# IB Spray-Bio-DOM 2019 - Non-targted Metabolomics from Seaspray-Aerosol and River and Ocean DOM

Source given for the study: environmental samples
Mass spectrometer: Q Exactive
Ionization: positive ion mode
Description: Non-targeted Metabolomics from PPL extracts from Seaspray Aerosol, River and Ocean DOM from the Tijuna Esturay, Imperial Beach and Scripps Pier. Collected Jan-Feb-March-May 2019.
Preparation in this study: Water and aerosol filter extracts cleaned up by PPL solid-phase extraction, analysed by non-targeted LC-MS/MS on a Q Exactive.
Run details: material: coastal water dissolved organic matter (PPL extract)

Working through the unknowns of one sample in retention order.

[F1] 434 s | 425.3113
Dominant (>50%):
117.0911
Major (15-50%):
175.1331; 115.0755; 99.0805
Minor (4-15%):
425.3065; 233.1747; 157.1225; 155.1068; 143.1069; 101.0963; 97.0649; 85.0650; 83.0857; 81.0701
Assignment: Likely PPG (7), CC(O)COC(C)COC(C)COC(C)COC(C)COC(C)COC(C)CO or a close isomer (C21H44O8, [M+H]+). Class: Organooxygen compounds. (p = 0.82).
Fragment ions: 81.0701: C6H9+; 83.0857: C6H11+; 85.0650: C5H9O+; 97.0649: C6H9O+; 99.0805: C6H11O+; 101.0963: C6H13O+; 115.0755: C6H11O2+; 117.0911: C6H13O2+; 143.1069: C8H15O2+; 155.1068: C9H15O2+; 157.1225: C9H17O2+; 175.1331: C9H19O3+; 233.1747: C12H25O4+ loss of C9H20O4; 425.3065: precursor
Chance of each structure for C21H44O8 [M+H]+: PPG (7), CC(O)COC(C)COC(C)COC(C)COC(C)COC(C)COC(C)CO, p=0.30; CC(O)COCC(C)OCC(C)OCC(C)OCC(C)OCC(C)OCC(C)O, p=0.05; OCCCOCCCOCCCOCCCOCCCOCCCOCCCO, p=0.04; not listed, p=0.61

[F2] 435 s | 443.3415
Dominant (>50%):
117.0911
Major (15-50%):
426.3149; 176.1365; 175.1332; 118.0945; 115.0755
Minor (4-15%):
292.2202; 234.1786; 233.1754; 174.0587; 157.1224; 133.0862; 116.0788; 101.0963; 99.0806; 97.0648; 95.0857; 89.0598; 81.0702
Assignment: Precursor loses NH3 to 426.3149. Fragments with one fitting formula: 117.0911 C6H13O2+, 115.0755 C6H11O2+, 101.0963 C6H13O+, 99.0806 C6H11O+, 97.0648 C6H9O+, 95.0857 C7H11+, 89.0598 C4H9O2+, 81.0702 C6H9+.

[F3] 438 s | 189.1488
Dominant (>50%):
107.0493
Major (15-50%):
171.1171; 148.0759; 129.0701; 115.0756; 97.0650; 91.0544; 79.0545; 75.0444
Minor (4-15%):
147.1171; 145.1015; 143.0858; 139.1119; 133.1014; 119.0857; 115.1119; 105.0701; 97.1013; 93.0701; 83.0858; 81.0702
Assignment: Ion C10H21O3+, likely [M+H]+ of C10H20O3; structure open.

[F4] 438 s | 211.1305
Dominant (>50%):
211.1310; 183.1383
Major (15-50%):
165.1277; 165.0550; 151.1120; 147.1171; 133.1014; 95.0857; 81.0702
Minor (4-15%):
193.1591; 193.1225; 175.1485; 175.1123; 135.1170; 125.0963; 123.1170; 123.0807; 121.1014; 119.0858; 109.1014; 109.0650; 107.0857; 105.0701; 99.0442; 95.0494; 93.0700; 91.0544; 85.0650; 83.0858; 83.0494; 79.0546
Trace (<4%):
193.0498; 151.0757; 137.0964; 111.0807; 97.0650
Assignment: Ion formula probably C10H20NaO3+. This scan alone may not settle the call. (p = 0.74).
Fragment ions: 79.0546: C6H7+ loss of C4H13NaO3; 81.0702: C6H9+ loss of C4H11NaO3; 83.0494: C5H7O+ loss of C5H13NaO2; 83.0858: C6H11+ loss of C4H9NaO3; 85.0650: C5H9O+ loss of C5H11NaO2; 91.0544: C7H7+ loss of C3H13NaO3; 93.0700: C7H9+ loss of C3H11NaO3; 95.0494: C6H7O+ loss of C4H13NaO2; 95.0857: C7H11+ loss of C3H9NaO3; 97.0650: C6H9O+ loss of C4H11NaO2; 99.0442: C5H7O2+ loss of C5H13NaO; 105.0701: C8H9+ loss of C2H11NaO3; 107.0857: C8H11+ loss of C2H9NaO3; 109.0650: C7H9O+ loss of C3H11NaO2; 109.1014: C8H13+ loss of C2H7NaO3; 111.0807: C7H11O+ loss of C3H9NaO2; 119.0858: C9H11+ loss of CH9NaO3; 121.1014: C9H13+ loss of CH7NaO3; 123.0807: C8H11O+ loss of C2H9NaO2; 123.1170: C9H15+ loss of CH5NaO3; 125.0963: C8H13O+ loss of C2H7NaO2; 135.1170: C10H15+ loss of H5NaO3; 137.0964: C9H13O+ loss of CH7NaO2; 151.1120: C10H15O+ loss of H5NaO2; 211.1310: precursor

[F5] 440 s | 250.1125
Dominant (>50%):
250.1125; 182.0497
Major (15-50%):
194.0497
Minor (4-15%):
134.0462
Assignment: Tentatively N-(3-methylbut-2-enyl)-2-methylsulfanyl-7H-purin-6-amine, CSc1nc(NCC=C(C)C)c2[nH]cnc2n1 (C11H15N5S, [M+H]+). (p = 0.61).
Fragment ions: 134.0462: C5H4N5+ loss of C6H12S; 182.0497: C6H8N5S+ loss of C5H8; 194.0497: C7H8N5S+ loss of C4H8; 250.1125: precursor
Chance of each structure for C11H15N5S [M+H]+: N-(3-methylbut-2-enyl)-2-methylsulfanyl-7H-purin-6-amine, CSc1nc(NCC=C(C)C)c2[nH]cnc2n1, p=0.61; not listed, p=0.39

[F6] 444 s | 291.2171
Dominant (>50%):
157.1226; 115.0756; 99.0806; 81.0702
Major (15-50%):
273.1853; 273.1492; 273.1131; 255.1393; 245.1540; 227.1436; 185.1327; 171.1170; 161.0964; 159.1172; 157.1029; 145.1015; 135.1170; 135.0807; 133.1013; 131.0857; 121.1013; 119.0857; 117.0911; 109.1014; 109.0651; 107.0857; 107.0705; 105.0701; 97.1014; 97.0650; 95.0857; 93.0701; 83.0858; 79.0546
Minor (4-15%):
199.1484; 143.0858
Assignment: Ion C15H31O5+, likely [M+H]+ of C15H30O5; structure open. (p = 0.82).
Fragment ions: 79.0546: C6H7+; 81.0702: C6H9+; 83.0858: C6H11+; 93.0701: C7H9+ loss of C8H22O5; 95.0857: C7H11+ loss of C8H20O5; 97.0650: C6H9O+ loss of C9H22O4; 97.1014: C7H13+ loss of C8H18O5; 99.0806: C6H11O+ loss of C9H20O4; 105.0701: C8H9+ loss of C7H22O5; 107.0705: C4H11O3+ loss of C11H20O2; 107.0857: C8H11+ loss of C7H20O5; 109.0651: C7H9O+ loss of C8H22O4; 109.1014: C8H13+ loss of C7H18O5; 115.0756: C6H11O2+ loss of C9H20O3; 117.0911: C6H13O2+ loss of C9H18O3; 119.0857: C9H11+ loss of C6H20O5; 121.1013: C9H13+ loss of C6H18O5; 131.0857: C10H11+ loss of C5H20O5; 135.0807: C9H11O+ loss of C6H20O4; 135.1170: C10H15+ loss of C5H16O5; 143.0858: C11H11+ loss of C4H20O5; 145.1015: C11H13+ loss of C4H18O5; 157.1226: C9H17O2+ loss of C6H14O3; 159.1172: C12H15+ loss of C3H16O5

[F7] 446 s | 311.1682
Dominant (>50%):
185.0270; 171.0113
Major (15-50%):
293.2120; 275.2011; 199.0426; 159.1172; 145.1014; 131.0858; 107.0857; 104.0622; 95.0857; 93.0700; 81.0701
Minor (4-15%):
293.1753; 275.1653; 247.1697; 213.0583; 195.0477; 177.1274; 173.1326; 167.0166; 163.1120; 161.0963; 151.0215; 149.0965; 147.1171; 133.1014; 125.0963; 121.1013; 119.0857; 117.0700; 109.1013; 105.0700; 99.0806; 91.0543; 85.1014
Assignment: Fragments with one fitting formula: 173.1326 C13H17+, 163.1120 C11H15O+, 159.1172 C12H15+, 149.0965 C10H13O+, 147.1171 C11H15+, 145.1014 C11H13+, 131.0858 C10H11+, 125.0963 C8H13O+, 121.1013 C9H13+, 119.0857 C9H11+, 117.0700 C9H9+, 109.1013 C8H13+, 107.0857 C8H11+, 105.0700 C8H9+, 99.0806 C6H11O+, 95.0857 C7H11+, 93.0700 C7H9+, 91.0543 C7H7+, 85.1014 C6H13+, 81.0701 C6H9+. Tentative formulas, best first: C17H27O3S+ (score 0.49, explains 90%).

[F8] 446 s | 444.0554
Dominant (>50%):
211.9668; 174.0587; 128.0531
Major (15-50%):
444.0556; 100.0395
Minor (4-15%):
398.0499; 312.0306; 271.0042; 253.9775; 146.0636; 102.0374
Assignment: Likely Cc1onc(-c2c(Cl)cccc2Cl)c1C(=O)NCC1NC(C(=O)O)C(C)(C)S1 (C18H19Cl2N3O4S, [M+H]+). (p = 0.74).
Fragment ions: 100.0395: C4H6NO2+; 102.0374: C4H8NS+; 128.0531: C6H10NS+; 146.0636: C6H12NOS+; 174.0587: C7H12NO2S+; 211.9668: C9H4Cl2NO+; 271.0042: C11H9Cl2N2O2+ loss of C7H11NO2S; 312.0306: C13H12Cl2N3O2+ loss of C5H8O2S; 398.0499: C17H18Cl2N3O2S+ loss of CH2O2; 444.0556: precursor
Chance of each structure for C18H19Cl2N3O4S [M+H]+: Cc1onc(-c2c(Cl)cccc2Cl)c1C(=O)NCC1NC(C(=O)O)C(C)(C)S1, p=0.74; not listed, p=0.26

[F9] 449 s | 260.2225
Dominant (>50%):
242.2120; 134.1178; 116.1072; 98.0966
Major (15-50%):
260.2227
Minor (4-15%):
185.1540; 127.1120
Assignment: Tentatively N,N-bis(2-hydroxypropyl)octanamide, CCCCCCCC(=O)N(CC(C)O)CC(C)O (C14H29NO3, [M+H]+). (p = 0.65).
Fragment ions: 98.0966: C6H12N+ loss of C8H18O3; 116.1072: C6H14NO+ loss of C8H16O2; 127.1120: C8H15O+ loss of C6H15NO2; 134.1178: C6H16NO2+ loss of C8H14O; 185.1540: C11H21O2+ loss of C3H9NO; 242.2120: C14H28NO2+ loss of H2O; 260.2227: precursor
Chance of each structure for C14H29NO3 [M+H]+: N,N-bis(2-hydroxypropyl)octanamide, CCCCCCCC(=O)N(CC(C)O)CC(C)O, p=0.65; not listed, p=0.35

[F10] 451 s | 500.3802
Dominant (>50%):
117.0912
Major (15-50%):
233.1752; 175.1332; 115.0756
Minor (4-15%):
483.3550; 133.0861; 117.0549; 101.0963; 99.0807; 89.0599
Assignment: Likely PPG (8), CC(O)COC(C)COC(C)COC(C)COC(C)COC(C)COC(C)COC(C)CO (C24H50O9, [M+NH4]+). (p = 0.75).
Fragment ions: 89.0599: C4H9O2+; 99.0807: C6H11O+; 101.0963: C6H13O+; 115.0756: C6H11O2+; 117.0549: C5H9O3+; 117.0912: C6H13O2+; 175.1332: C9H19O3+; 233.1752: C12H25O4+
Chance of each structure for C24H50O9 [M+NH4]+: PPG (8), CC(O)COC(C)COC(C)COC(C)COC(C)COC(C)COC(C)COC(C)CO, p=0.75; OCCCOCCCOCCCOCCCOCCCOCCCOCCCOCCCO, p=0.05; CC(O)COC(C)COC(C)COC(C)COCC(C)OCC(C)OCC(C)OCC(C)O, p=0.04; not listed, p=0.16

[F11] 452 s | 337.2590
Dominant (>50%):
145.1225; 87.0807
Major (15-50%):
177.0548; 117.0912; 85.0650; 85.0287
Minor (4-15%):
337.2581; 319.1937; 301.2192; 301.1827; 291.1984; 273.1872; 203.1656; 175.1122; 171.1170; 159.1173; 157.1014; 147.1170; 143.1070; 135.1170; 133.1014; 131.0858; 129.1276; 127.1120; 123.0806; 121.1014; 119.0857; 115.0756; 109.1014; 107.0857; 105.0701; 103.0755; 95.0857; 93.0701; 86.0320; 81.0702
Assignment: [M+H]+ of C17H36O6; a weak lead is CCOCC(C)OCC(C)OCC(C)OCC(C)OCC(C)O or something close to it. (p = 0.50).
Fragment ions: 81.0702: C6H9+; 85.0287: C4H5O2+; 85.0650: C5H9O+; 87.0807: C5H11O+; 93.0701: C7H9+; 95.0857: C7H11+; 103.0755: C5H11O2+; 105.0701: C8H9+; 107.0857: C8H11+; 109.1014: C8H13+; 115.0756: C6H11O2+; 117.0912: C6H13O2+; 119.0857: C9H11+; 121.1014: C9H13+; 123.0806: C8H11O+; 127.1120: C8H15O+; 129.1276: C8H17O+; 131.0858: C10H11+; 135.1170: C10H15+; 143.1070: C8H15O2+ loss of C9H22O4; 145.1225: C8H17O2+ loss of C9H20O4; 147.1170: C11H15+ loss of C6H22O6; 157.1014: C12H13+ loss of C5H24O6; 159.1173: C12H15+ loss of C5H22O6; 171.1170: C13H15+ loss of C4H22O6; 175.1122: C12H15O+ loss of C5H22O5; 337.2581: precursor
Chance of each structure for C17H36O6 [M+H]+: CCOCC(C)OCC(C)OCC(C)OCC(C)OCC(C)O, p=0.34; CCOC(C)COC(C)COC(C)COC(C)COC(C)CO, p=0.08; not listed, p=0.58

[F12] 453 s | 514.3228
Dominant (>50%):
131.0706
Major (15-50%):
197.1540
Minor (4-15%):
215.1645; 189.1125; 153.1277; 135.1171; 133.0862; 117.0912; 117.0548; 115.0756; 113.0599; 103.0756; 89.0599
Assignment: Ion C23H48NO11+, likely [M+NH4]+ of C23H44O11; structure open. (p = 0.83).
Fragment ions: 89.0599: C4H9O2+; 103.0756: C5H11O2+; 113.0599: C6H9O2+; 115.0756: C6H11O2+; 117.0548: C5H9O3+; 117.0912: C6H13O2+; 131.0706: C6H11O3+; 135.1171: C10H15+; 153.1277: C10H17O+; 189.1125: C9H17O4+; 197.1540: C12H21O2+; 215.1645: C12H23O3+

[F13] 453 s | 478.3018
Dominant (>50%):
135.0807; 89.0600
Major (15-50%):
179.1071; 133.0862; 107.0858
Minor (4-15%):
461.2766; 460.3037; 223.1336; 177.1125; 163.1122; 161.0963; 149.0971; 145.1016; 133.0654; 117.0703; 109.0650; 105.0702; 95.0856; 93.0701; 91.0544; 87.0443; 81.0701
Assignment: Tentative formulas, best first: C23H44NO9+ (score 0.89, explains 93%). The first would be C23H40O9 as [M+NH4]+. If C23H44NO9+: fragments: 223.1336 C13H19O3+, 179.1071 C11H15O2+, 177.1125 C8H17O4+, 163.1122 C11H15O+, 161.0963 C11H13O+, 149.0971 C10H13O+, 145.1016 C11H13+, 135.0807 C9H11O+, 133.0654 C9H9O+, 117.0703 C9H9+, 109.0650 C7H9O+, 107.0858 C8H11+, 105.0702 C8H9+, 95.0856 C7H11+, 93.0701 C7H9+, 91.0544 C7H7+, 89.0600 C4H9O2+, 87.0443 C4H7O2+, 81.0701 C6H9+.

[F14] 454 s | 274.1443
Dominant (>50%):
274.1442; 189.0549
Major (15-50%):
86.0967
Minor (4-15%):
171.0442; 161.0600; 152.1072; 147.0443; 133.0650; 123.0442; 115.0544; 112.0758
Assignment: [M+H]+ of C16H19NO3; a weak lead is O=C(C=CC=Cc1ccc(O)c(O)c1)N1CCCCC1 or something close to it. (p = 0.51).
Fragment ions: 86.0967: C5H12N+ loss of C11H8O3; 112.0758: C6H10NO+ loss of C10H10O2; 115.0544: C9H7+ loss of C7H13NO3; 123.0442: C7H7O2+ loss of C9H13NO; 133.0650: C9H9O+ loss of C7H11NO2; 147.0443: C9H7O2+ loss of C7H13NO; 152.1072: C9H14NO+ loss of C7H6O2; 161.0600: C10H9O2+ loss of C6H11NO; 171.0442: C11H7O2+ loss of C5H13NO; 189.0549: C11H9O3+ loss of C5H11N; 274.1442: precursor
Chance of each structure for C16H19NO3 [M+H]+: O=C(C=CC=Cc1ccc(O)c(O)c1)N1CCCCC1, p=0.37; O=C(C=CC=Cc1cccc(O)c1O)N1CCCCC1 (in silico), p=0.03; not listed, p=0.60

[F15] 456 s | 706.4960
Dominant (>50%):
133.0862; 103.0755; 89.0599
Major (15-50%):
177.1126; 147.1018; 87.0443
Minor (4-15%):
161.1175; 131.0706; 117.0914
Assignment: Ion formula probably C33H72NO14+. (p = 0.53).
Fragment ions: 87.0443: C4H7O2+; 89.0599: C4H9O2+; 103.0755: C5H11O2+; 117.0914: C6H13O2+; 131.0706: C6H11O3+; 147.1018: C7H15O3+; 161.1175: C8H17O3+; 177.1126: C8H17O4+
